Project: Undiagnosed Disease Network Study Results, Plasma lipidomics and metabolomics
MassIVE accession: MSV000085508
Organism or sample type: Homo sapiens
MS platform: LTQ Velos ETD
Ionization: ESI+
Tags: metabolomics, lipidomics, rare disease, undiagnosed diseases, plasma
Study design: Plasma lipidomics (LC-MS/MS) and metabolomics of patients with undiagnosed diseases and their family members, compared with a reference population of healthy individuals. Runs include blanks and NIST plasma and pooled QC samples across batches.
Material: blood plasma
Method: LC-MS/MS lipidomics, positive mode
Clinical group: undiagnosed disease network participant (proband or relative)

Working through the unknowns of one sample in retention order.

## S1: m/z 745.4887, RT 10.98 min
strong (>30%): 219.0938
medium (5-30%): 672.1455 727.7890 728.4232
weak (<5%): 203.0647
Best ion formula, uncertain: C44H65N4O6+. This ion alone may not settle the call.

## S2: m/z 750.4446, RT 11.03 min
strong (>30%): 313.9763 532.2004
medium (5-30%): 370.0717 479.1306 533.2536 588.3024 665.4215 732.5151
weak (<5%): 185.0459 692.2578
Best ion formula, uncertain: C44H61N3NaO6+. This scan alone may not settle the call. Much of the strong signal is not assigned to this ion.

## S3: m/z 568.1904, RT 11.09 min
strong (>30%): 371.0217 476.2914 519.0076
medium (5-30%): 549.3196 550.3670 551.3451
Reads as siloxane background ion. This scan alone may not settle the call.

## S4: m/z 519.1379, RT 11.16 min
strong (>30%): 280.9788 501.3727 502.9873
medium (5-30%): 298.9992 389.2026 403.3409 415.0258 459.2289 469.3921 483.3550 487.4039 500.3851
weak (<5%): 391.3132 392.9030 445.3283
Reads as siloxane background ion. This scan alone may not settle the call.

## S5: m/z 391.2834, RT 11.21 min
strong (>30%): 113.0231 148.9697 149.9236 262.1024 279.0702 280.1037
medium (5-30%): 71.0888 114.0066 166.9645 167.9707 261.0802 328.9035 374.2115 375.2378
Best ion formula, uncertain: C24H39O4+. Much of the strong signal is not assigned to this ion.

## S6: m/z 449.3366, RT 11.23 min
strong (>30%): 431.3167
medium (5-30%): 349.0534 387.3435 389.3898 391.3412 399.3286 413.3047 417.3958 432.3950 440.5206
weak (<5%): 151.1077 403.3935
Best ion formula, uncertain: C26H45N2O4+. This scan alone may not settle the call. Much of the strong signal is not assigned to this ion.

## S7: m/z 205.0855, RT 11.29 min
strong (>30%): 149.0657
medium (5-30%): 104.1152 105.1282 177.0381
Best ion formula, uncertain: C12H13O3+. This scan alone may not settle the call. Much of the strong signal is not assigned to this ion.

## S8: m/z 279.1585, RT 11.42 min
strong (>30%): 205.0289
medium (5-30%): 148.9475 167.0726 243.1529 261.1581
Composition C16H23O4+; not identified further. This scan alone may not settle the call. Much of the strong signal is not assigned to this ion.
